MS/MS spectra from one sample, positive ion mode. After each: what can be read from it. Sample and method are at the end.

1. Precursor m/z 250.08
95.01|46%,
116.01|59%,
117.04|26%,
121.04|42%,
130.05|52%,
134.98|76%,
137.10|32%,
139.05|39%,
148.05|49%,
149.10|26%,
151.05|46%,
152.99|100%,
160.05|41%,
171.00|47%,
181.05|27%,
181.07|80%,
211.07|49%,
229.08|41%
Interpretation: Tentative composition C14H13NNaO2+. Another ion of the same compound would help confirm this. Elutes at 2.2 min.

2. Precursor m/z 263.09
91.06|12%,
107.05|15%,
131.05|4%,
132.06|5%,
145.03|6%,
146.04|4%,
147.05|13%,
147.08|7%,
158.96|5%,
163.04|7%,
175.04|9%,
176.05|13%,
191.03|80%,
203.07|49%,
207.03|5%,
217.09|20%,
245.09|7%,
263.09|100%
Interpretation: C14H15O5+; most likely C14H14O5 as [M+H]+. No structure assigned. Likely class: Coumarins and derivatives. Confidence 0.90. Elutes at 2.2 min.
Possible structures for C14H14O5 [M+H]+ (probability): Khellactone, CC1(C)Oc2ccc3ccc(=O)oc3c2C(O)C1O: 36%; CC1(C)Oc2c(ccc3ccc(=O)oc23)C(O)C1O: 28%; CC1(C)Oc2ccc3c(=O)ccoc3c2C(O)C1O: 7%; CC1(C)Oc2cc3oc(=O)ccc3cc2C(O)C1O: 6%; not listed: 23%

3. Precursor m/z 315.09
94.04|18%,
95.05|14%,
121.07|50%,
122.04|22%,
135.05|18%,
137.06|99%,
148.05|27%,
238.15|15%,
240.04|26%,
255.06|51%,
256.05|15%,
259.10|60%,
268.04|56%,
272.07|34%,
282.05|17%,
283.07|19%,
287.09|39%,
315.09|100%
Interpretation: Tentative composition C17H15O6+. Confidence 0.52. Elutes at 3.0 min.
Possible structures for C17H14O6 [M+H]+ (probability): 2',5-Dihydroxy-4',7-dimethoxyisoflavone, COc1ccc(-c2coc3cc(OC)cc(O)c3c2=O)c(O)c1: 7%; Eriophorin c, COc1cc(O)c2c(=O)c(-c3ccc(O)cc3OC)coc2c1: 4%; not listed: 89%

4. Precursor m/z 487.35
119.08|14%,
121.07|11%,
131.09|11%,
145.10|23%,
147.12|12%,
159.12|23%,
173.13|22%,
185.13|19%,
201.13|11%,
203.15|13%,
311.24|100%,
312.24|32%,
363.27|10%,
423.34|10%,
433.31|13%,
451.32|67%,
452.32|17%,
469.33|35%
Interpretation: Tentative composition C30H47O5+. Confidence 0.80. Elutes at 3.7 min.

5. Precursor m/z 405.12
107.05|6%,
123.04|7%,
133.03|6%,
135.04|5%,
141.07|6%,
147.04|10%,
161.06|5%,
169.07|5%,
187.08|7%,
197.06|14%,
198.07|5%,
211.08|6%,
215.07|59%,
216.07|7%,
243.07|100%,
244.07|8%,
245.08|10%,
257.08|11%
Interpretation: [M+H]+ of C20H20O9; probably Moracin, OCC1OC(Oc2cc(O)cc(-c3cc4ccc(O)cc4o3)c2)C(O)C(O)C1O or a near isomer. Likely class: 2-arylbenzofuran flavonoids. Confidence 0.89. Elutes at 2.0 min.

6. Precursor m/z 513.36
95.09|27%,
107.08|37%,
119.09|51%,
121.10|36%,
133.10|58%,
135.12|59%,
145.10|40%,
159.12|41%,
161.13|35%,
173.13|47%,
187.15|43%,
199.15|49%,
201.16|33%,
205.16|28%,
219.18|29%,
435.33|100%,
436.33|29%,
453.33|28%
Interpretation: Tentative composition C32H49O5+. Confidence 0.83. Elutes at 4.4 min.

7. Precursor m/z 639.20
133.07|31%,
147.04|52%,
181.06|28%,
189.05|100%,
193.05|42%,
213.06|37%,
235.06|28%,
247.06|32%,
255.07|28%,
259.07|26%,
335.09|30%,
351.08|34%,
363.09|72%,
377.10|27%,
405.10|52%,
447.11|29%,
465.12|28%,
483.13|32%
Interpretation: Tentative composition C29H35O16+. Confidence 0.56. Elutes at 2.2 min.
Possible structures for C29H34O16 [M+H]+ (probability): Leptabiside A, CC(=O)c1c(O)c(C2OC(CO)C(O)C(O)C2O)c(O)c(C2OC(COC(=O)C=Cc3ccc(O)cc3)C(O)C(O)C2O)c1O: 32%; not listed: 68%

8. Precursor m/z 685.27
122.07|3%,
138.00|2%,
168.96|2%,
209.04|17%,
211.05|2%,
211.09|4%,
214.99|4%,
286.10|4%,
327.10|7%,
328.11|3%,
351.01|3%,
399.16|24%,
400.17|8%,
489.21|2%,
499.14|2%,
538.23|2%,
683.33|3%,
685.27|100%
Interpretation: [M+Na]+ of C30H46O16; probably CC=C(C)C(=O)OC1C(OC2(COC(=O)CC(C)C)OC(COC(=O)C(C)C)C(OC(C)=O)C2O)OC(COC(C)=O)C(O)C1O or a near isomer. Likely class: Saccharolipids. Another ion of the same compound would help confirm this. Confidence 0.73. Elutes at 3.4 min.

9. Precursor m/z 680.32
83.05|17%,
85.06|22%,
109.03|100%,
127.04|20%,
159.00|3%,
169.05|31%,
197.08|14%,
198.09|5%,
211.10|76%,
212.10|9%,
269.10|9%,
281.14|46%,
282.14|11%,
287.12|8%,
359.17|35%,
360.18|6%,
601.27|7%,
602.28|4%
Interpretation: [M+NH4]+ of C30H46O16; a weak lead is CC=C(C)C(=O)OC1C(OC2(COC(=O)CC(C)C)OC(COC(=O)C(C)C)C(OC(C)=O)C2O)OC(COC(C)=O)C(O)C1O or something close to it. Likely class: Saccharolipids. Confidence 0.52. Elutes at 3.4 min.
Possible structures for C30H46O16 [M+NH4]+ (probability): CC=C(C)C(=O)OC1C(OC2(COC(=O)CC(C)C)OC(COC(=O)C(C)C)C(OC(C)=O)C2O)OC(COC(C)=O)C(O)C1O: 52%; not listed: 48%

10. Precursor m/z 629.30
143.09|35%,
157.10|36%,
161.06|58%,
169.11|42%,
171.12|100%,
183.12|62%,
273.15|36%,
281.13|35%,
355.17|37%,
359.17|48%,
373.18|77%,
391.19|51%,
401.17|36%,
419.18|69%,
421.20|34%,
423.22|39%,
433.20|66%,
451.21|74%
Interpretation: Tentative composition C34H45O11+. Confidence 0.55. Elutes at 3.2 min.

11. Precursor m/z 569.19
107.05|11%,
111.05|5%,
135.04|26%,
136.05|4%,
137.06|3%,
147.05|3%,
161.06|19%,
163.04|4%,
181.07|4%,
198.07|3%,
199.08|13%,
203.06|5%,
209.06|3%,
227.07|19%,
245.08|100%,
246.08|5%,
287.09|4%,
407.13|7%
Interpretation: [M+H]+ of C26H32O14; probably Mulberroside A, OCC1OC(Oc2cc(O)cc(C=Cc3ccc(OC4OC(CO)C(O)C(O)C4O)cc3O)c2)C(O)C(O)C1O or a near isomer. Likely class: Stilbenes. Confidence 0.87. Elutes at 1.9 min.
Possible structures for C26H32O14 [M+H]+ (probability): Mulberroside A, OCC1OC(Oc2cc(O)cc(C=Cc3ccc(OC4OC(CO)C(O)C(O)C4O)cc3O)c2)C(O)C(O)C1O: 30%; Piceatannol 3,4'-diglucoside, OCC1OC(Oc2cc(O)cc(C=Cc3ccc(OC4OC(CO)C(O)C(O)C4O)c(O)c3)c2)C(O)C(O)C1O: 8%; not listed: 62%

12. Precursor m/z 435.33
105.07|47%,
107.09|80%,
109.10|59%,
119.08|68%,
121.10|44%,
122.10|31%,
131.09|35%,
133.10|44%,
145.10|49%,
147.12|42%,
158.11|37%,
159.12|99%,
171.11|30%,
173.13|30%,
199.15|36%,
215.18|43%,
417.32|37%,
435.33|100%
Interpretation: Tentative composition C30H43O2+. Elutes at 4.4 min.

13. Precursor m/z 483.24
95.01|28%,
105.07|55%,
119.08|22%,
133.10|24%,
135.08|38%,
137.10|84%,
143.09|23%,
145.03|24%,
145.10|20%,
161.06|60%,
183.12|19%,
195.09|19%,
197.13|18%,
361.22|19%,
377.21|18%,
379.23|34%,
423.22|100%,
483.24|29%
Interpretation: Tentative composition C28H35O7+. Another ion of the same compound would help confirm this. Confidence 0.76. Elutes at 3.8 min.

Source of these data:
Mass spectrometer: Maxis II HD Bruker q-TOF
Run type: standard
Project: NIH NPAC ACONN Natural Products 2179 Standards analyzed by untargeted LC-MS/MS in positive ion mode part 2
